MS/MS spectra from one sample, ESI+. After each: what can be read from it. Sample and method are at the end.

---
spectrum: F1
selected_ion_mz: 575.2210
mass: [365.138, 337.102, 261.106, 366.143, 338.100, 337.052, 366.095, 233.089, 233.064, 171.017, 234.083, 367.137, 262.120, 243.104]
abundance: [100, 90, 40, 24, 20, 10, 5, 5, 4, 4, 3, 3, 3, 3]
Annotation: Likely formula C31H36O9 ([M+Na]+, ion C31H36NaO9+). Retention 396 s.
Fragment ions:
337.052: C13H14NaO9+
337.102: C18H18NaO5+

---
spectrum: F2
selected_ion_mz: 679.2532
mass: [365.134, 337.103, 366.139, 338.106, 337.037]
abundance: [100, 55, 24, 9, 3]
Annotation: Tentative formulas, best first: C33H43O15+ (score 0.20, explains 100%); C40H39O10+ (score 0.10, explains 100%); C31H44NaO15+ (score 0.09, explains 100%). Retention 397 s.

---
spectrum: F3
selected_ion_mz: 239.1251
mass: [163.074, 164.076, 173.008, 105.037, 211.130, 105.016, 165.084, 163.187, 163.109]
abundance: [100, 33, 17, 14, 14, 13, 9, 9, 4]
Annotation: Likely formula C13H18O4 ([M+H]+, ion C13H19O4+). A better scan would help confirm this. Retention 397 s.
Candidates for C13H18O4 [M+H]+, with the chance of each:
29% 1-(2-hydroxypropoxy)propan-2-yl benzoate, CC(O)COCC(C)OC(=O)c1ccccc1
10% 3-(3-hydroxypropoxy)propyl benzoate, O=C(OCCCOCCCO)c1ccccc1
5% 2-(2-hydroxypropoxy)propyl benzoate, CC(O)COC(C)COC(=O)c1ccccc1
5% 1-(1-hydroxypropan-2-yloxy)propan-2-yl benzoate, CC(CO)OCC(C)OC(=O)c1ccccc1
3% 2-(1-hydroxypropan-2-yloxy)propyl benzoate, CC(CO)OC(C)COC(=O)c1ccccc1
48% not listed
Fragment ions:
163.074: C10H11O2+ (C3H8O2 lost)

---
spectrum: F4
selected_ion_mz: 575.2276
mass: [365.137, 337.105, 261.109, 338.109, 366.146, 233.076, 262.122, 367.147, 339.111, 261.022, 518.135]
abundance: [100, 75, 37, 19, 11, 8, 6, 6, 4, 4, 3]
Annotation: Likely formula C31H36O9 ([M+Na]+, ion C31H36NaO9+). Retention 400 s.

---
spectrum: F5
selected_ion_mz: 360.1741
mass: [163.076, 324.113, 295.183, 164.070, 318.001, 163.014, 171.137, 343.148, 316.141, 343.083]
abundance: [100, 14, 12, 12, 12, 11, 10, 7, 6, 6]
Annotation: Tentative formulas, best first: C15H26N3O7+ (score 0.32, explains 66%). Retention 407 s.

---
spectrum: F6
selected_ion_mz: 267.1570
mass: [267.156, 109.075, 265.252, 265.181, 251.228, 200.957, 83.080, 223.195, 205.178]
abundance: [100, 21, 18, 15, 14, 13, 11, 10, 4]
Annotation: Best ion formula, uncertain: C15H23O4+. A better scan would help confirm this. Retention 412 s.

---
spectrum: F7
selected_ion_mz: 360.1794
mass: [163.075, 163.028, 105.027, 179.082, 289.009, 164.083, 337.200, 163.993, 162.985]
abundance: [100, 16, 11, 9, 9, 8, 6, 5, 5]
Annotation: [M+NH4]+ of C20H22O5; a weak lead is Di(propylene glycol) dibenzoate, CC(COCC(C)OC(=O)c1ccccc1)OC(=O)c1ccccc1 or something close to it. Retention 417 s.
Candidates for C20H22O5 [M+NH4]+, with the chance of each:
12% Di(propylene glycol) dibenzoate, CC(COCC(C)OC(=O)c1ccccc1)OC(=O)c1ccccc1
10% 3-(3-benzoyloxypropoxy)propyl benzoate, O=C(OCCCOCCCOC(=O)c1ccccc1)c1ccccc1
8% 2-(2-benzoyloxypropoxy)propyl benzoate, CC(COC(=O)c1ccccc1)OCC(C)OC(=O)c1ccccc1
7% 2-(1-benzoyloxypropan-2-yloxy)propyl benzoate, CC(COC(=O)c1ccccc1)OC(C)COC(=O)c1ccccc1
63% not listed
Fragment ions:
163.075: C10H11O2+

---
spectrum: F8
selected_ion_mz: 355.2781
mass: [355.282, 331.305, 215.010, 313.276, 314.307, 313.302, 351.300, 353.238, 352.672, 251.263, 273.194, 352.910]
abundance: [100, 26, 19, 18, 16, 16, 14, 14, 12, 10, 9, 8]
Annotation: Best ion formula, uncertain: C19H40NaO4+. This ion alone may not settle the call. Retention 417 s.

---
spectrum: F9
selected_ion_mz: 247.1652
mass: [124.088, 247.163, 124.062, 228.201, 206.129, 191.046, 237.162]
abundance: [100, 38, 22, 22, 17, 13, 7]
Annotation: Best ion formula, uncertain: C12H19N6+. A better scan would help confirm this. Retention 420 s.
Fragment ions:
124.088: C6H10N3+

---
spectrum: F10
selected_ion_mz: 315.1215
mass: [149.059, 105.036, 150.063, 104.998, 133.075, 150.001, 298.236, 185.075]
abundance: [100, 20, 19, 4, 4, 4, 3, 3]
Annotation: Tentatively Diethylene glycol dibenzoate, O=C(OCCOCCOC(=O)c1ccccc1)c1ccccc1 (C18H18O5, [M+H]+). A better scan would help confirm this. Retention 424 s.
Candidates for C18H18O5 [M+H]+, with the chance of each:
62% Diethylene glycol dibenzoate, O=C(OCCOCCOC(=O)c1ccccc1)c1ccccc1
38% not listed
Fragment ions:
149.059: C9H9O2+

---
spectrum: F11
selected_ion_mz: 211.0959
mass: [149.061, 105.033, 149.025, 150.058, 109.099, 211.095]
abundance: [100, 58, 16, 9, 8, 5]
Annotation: Likely 2-(2-Hydroxyethoxy)ethyl benzoate, O=C(OCCOCCO)c1ccccc1 (C11H14O4, [M+H]+). Class: Benzene and substituted derivatives. Retention 425 s.
Candidates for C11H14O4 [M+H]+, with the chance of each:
81% 2-(2-Hydroxyethoxy)ethyl benzoate, O=C(OCCOCCO)c1ccccc1
19% not listed
Fragment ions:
105.033: C7H5O+ benzoyl
149.025: C8H5O3+ (C3H10O lost)
149.061: C9H9O2+ (*CCOC(=O)c1ccccc1)
211.095: precursor

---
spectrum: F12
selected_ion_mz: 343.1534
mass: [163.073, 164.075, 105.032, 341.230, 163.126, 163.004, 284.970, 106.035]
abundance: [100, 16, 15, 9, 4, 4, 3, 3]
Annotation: The ion is C20H23O5+. A better scan would help confirm this. Much of the strong signal is not assigned to this ion. Retention 426 s.

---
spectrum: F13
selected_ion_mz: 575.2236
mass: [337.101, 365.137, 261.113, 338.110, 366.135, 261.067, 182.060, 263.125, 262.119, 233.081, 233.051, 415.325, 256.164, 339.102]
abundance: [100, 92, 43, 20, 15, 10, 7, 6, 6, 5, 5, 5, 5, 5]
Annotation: Likely formula C31H36O9 ([M+Na]+, ion C31H36NaO9+). Retention 429 s.
Fragment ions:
261.113: C15H17O4+
337.101: C18H18NaO5+

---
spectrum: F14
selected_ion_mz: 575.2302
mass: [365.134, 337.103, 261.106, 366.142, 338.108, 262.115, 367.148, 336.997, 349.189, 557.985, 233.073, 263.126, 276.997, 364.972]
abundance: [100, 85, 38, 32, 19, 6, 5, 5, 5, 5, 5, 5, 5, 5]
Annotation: Likely formula C31H36O9 ([M+Na]+, ion C31H36NaO9+). Retention 431 s.
Fragment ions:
337.103: C18H18NaO5+
365.134: C20H22NaO5+

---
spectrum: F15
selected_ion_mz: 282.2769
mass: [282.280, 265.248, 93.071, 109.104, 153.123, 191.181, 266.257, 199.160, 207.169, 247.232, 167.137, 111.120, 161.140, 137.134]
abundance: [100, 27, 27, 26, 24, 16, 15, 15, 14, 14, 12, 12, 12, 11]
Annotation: The ion is C18H36NO+. A better scan would help confirm this. Retention 434 s.

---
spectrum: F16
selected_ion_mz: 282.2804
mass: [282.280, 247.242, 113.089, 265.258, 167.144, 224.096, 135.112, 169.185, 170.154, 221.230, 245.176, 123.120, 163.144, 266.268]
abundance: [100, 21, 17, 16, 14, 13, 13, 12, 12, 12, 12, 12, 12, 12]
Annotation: The ion is C18H36NO+. A better scan would help confirm this. Retention 435 s.

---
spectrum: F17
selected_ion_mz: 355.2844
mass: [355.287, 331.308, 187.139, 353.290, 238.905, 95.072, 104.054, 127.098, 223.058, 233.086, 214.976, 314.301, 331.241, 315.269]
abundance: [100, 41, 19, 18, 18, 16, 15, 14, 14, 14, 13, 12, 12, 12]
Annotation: Best ion formula, uncertain: C21H39O4+. A better scan would help confirm this. Much of the strong signal is not assigned to this ion. Retention 439 s.

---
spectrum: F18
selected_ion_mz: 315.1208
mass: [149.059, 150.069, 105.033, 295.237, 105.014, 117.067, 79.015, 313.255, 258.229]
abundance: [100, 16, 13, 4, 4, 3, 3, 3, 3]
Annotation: Likely Diethylene glycol dibenzoate, O=C(OCCOCCOC(=O)c1ccccc1)c1ccccc1 (C18H18O5, [M+H]+). A better scan would help confirm this. Retention 456 s.
Candidates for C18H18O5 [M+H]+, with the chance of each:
71% Diethylene glycol dibenzoate, O=C(OCCOCCOC(=O)c1ccccc1)c1ccccc1
29% not listed
Fragment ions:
105.033: C7H5O+ benzoyl
149.059: C9H9O2+ (*CCOC(=O)c1ccccc1)

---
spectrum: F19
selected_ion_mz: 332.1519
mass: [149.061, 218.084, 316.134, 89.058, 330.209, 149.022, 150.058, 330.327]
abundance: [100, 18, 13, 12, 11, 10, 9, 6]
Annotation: Best ion formula, uncertain: C18H22NO5+. A better scan would help confirm this. Retention 458 s.
Candidates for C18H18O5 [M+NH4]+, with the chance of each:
29% Diethylene glycol dibenzoate, O=C(OCCOCCOC(=O)c1ccccc1)c1ccccc1
71% not listed
Fragment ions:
149.022: C8H5O3+
149.061: C9H9O2+
218.084: C12H12NO3+

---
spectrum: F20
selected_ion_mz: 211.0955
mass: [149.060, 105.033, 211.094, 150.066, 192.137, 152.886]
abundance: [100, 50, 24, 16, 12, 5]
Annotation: Likely 2-(2-Hydroxyethoxy)ethyl benzoate, O=C(OCCOCCO)c1ccccc1 (C11H14O4, [M+H]+). Class: Benzene and substituted derivatives. Retention 460 s.
Candidates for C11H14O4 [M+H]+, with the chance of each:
75% 2-(2-Hydroxyethoxy)ethyl benzoate, O=C(OCCOCCO)c1ccccc1
25% not listed
Fragment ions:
105.033: C7H5O+ benzoyl
149.060: C9H9O2+ (*CCOC(=O)c1ccccc1)

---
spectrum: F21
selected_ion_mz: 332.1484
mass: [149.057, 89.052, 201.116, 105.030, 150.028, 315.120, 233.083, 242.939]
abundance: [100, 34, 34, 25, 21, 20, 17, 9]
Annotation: The ion is C18H22NO5+. A better scan would help confirm this. Much of the strong signal is not assigned to this ion. Retention 461 s.

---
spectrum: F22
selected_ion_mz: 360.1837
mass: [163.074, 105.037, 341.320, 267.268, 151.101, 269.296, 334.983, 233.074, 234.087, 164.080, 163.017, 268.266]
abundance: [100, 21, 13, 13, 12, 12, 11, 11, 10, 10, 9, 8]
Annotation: Likely Di(propylene glycol) dibenzoate, CC(COCC(C)OC(=O)c1ccccc1)OC(=O)c1ccccc1 or a close isomer (C20H22O5, [M+NH4]+). Class: Benzene and substituted derivatives. A better scan would help confirm this. Retention 461 s.
Candidates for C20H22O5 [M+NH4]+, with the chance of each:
42% Di(propylene glycol) dibenzoate, CC(COCC(C)OC(=O)c1ccccc1)OC(=O)c1ccccc1
17% 2-(2-benzoyloxypropoxy)propyl benzoate, CC(COC(=O)c1ccccc1)OCC(C)OC(=O)c1ccccc1
9% 2-(1-benzoyloxypropan-2-yloxy)propyl benzoate, CC(COC(=O)c1ccccc1)OC(C)COC(=O)c1ccccc1
7% 3-(3-benzoyloxypropoxy)propyl benzoate, O=C(OCCCOCCCOC(=O)c1ccccc1)c1ccccc1
25% not listed
Fragment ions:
163.074: C10H11O2+

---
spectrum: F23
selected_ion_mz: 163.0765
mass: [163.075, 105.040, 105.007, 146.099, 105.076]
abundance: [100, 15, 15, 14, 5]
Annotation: Best ion formula, uncertain: C10H11O2+. A better scan would help confirm this. Retention 466 s.

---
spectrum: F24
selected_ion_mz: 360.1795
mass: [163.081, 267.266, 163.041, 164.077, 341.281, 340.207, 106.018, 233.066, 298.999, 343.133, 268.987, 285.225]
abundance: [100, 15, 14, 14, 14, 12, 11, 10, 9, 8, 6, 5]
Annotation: The ion is C20H26NO5+. A better scan would help confirm this. Much of the strong signal is not assigned to this ion. Retention 481 s.

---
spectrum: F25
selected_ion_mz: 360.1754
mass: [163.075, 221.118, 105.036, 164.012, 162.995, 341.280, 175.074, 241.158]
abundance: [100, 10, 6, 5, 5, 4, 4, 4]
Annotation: [M+NH4]+ of C20H22O5; a weak lead is Di(propylene glycol) dibenzoate, CC(COCC(C)OC(=O)c1ccccc1)OC(=O)c1ccccc1 or something close to it. Retention 484 s.
Candidates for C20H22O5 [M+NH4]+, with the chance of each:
14% Di(propylene glycol) dibenzoate, CC(COCC(C)OC(=O)c1ccccc1)OC(=O)c1ccccc1
10% 2-(2-benzoyloxypropoxy)propyl benzoate, CC(COC(=O)c1ccccc1)OCC(C)OC(=O)c1ccccc1
8% 2-(1-benzoyloxypropan-2-yloxy)propyl benzoate, CC(COC(=O)c1ccccc1)OC(C)COC(=O)c1ccccc1
7% 3-(3-benzoyloxypropoxy)propyl benzoate, O=C(OCCCOCCCOC(=O)c1ccccc1)c1ccccc1
61% not listed
Fragment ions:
163.075: C10H11O2+
221.118: C13H17O3+

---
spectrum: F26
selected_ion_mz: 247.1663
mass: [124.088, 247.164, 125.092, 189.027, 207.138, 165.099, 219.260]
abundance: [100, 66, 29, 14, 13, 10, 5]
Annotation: The ion is C12H19N6+. A better scan would help confirm this. Retention 488 s.
Fragment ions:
124.088: C6H10N3+
207.138: C9H15N6+ (C3H4 lost)

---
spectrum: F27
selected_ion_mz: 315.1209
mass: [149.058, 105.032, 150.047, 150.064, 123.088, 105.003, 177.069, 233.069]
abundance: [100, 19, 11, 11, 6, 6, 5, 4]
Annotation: Likely Diethylene glycol dibenzoate, O=C(OCCOCCOC(=O)c1ccccc1)c1ccccc1 (C18H18O5, [M+H]+). Retention 493 s.
Candidates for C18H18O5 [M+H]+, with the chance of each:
83% Diethylene glycol dibenzoate, O=C(OCCOCCOC(=O)c1ccccc1)c1ccccc1
17% not listed
Fragment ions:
105.032: C7H5O+ benzoyl
149.058: C9H9O2+ (*CCOC(=O)c1ccccc1)
177.069: C14H9+

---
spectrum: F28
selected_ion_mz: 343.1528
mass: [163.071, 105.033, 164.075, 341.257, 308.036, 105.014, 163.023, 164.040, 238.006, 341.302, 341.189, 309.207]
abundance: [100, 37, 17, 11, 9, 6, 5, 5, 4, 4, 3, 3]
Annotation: The ion is C20H23O5+. A better scan would help confirm this. Much of the strong signal is not assigned to this ion. Retention 496 s.

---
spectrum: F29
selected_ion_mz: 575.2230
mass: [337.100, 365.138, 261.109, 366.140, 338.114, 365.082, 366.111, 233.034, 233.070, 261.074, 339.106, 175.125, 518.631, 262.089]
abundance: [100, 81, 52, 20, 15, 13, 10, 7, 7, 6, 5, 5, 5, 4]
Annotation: Likely formula C31H36O9 ([M+Na]+, ion C31H36NaO9+). Retention 500 s.
Fragment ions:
261.109: C13H18NaO4+
365.082: C15H18NaO9+

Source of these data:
Mass spectrometer: maXis
Run type: blank
Method: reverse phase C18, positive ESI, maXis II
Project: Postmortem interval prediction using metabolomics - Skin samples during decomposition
